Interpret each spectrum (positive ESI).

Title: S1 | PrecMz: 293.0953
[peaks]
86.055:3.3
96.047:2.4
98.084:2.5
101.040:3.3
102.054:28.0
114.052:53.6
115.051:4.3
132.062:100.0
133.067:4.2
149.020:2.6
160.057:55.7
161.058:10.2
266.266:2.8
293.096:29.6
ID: Ion formula C10H17N2O8+; adduct and structure open. This scan alone may not settle the call. Retention time: 265 s.

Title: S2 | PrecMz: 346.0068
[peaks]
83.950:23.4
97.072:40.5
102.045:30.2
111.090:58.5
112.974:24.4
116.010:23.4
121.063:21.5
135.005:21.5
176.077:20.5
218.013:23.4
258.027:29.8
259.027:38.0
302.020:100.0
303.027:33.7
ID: Small ions: 111.090 C6H11N2+. Retention time: 112 s.

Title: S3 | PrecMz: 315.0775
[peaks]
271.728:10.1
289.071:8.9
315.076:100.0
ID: Ion formula C10H16N2NaO8+; adduct and structure open. This ion alone may not settle the call. Retention time: 44 s.

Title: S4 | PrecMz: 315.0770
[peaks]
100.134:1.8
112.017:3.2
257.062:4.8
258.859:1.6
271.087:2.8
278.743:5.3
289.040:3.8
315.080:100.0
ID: Ion formula C10H16N2NaO8+; adduct and structure open. This ion alone may not settle the call. Retention time: 219 s.

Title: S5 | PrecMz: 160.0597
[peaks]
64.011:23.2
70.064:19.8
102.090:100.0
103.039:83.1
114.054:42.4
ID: C6H10NO4+; most likely C6H9NO4 as [M+H]+. No structure assigned. Retention time: 94 s.
Assigned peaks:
  70.064 C4H8N+
  103.039 C4H7O3+
  114.054 C5H8NO2+
Chance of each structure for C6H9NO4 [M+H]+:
  CCG-IV, NC(C(=O)O)C1CC1C(=O)O (0.22)
  something else (0.78)

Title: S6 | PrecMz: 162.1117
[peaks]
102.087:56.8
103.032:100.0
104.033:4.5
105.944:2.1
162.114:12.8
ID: Ion formula probably C7H16NO3+. This scan alone may not settle the call. Some main peaks are unassigned, so the spectrum may be mixed. Retention time: 88 s.

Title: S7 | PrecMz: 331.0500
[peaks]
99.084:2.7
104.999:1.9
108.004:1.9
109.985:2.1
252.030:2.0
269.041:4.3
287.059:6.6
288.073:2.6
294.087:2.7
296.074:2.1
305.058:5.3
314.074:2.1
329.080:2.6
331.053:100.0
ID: Ion formula probably C10H16KN2O8+. This ion alone may not settle the call. Retention time: 95 s.

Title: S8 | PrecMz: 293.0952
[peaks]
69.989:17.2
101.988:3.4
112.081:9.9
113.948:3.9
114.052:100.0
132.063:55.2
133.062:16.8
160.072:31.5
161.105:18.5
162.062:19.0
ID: Ion formula C10H17N2O8+; adduct and structure open. This scan alone may not settle the call. Retention time: 57 s.

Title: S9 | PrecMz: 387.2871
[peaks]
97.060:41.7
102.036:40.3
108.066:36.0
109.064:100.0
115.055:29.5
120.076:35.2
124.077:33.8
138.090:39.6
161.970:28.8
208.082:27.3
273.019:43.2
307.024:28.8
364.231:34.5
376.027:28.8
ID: Small ions: 108.066 C3H10NO3+. Retention time: 296 s.

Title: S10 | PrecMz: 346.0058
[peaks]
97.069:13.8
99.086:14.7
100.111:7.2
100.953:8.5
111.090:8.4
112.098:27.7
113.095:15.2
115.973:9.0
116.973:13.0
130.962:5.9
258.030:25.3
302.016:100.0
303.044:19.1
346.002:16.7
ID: Mass differences fit CO2 to 302.016. Small ions: 111.090 C6H11N2+, 100.111 C6H14N+. Retention time: 175 s.

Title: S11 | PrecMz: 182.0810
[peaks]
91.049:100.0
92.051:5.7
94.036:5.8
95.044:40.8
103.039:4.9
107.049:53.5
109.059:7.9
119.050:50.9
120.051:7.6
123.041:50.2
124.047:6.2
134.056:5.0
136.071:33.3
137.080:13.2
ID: Mass differences fit C2H5NO2 to 107.049. Small ions: 107.049 C7H7O+. Retention time: 104 s.

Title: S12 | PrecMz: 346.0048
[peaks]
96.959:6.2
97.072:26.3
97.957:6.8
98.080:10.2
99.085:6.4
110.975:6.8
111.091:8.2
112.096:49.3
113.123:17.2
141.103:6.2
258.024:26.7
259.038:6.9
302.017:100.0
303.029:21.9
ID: Mass differences fit CO2 to 302.017. Small ions: 111.091 C6H11N2+. Retention time: 243 s.

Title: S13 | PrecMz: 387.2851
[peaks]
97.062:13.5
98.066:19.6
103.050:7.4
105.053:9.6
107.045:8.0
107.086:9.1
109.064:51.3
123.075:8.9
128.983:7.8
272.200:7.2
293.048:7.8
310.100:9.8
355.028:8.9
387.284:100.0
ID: [M+H]+ of C25H38O3; a weak lead is testosterone 4-methylvalerate, CC(C)CCC(=O)OC1CCC2C3CCC4=CC(=O)CCC4(C)C3CCC12C or something close to it. Retention time: 2 s.

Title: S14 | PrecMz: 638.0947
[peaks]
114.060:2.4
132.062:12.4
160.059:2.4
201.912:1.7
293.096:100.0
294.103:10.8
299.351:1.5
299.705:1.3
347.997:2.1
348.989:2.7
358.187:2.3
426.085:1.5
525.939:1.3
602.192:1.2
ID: Not annotated. Retention time: 151 s.

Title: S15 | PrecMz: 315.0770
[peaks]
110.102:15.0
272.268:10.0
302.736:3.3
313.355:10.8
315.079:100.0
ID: Ion formula C10H16N2NaO8+; adduct and structure open. This ion alone may not settle the call. Retention time: 11 s.

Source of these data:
Species: Homo sapiens
Instrument: micrOTOF-Q II
Study design: Cells infected with SARS-CoV-2 are studied by metabolomics and lipidomics using HPLC-MS to find biomarkers of the inflammatory condition.
Project: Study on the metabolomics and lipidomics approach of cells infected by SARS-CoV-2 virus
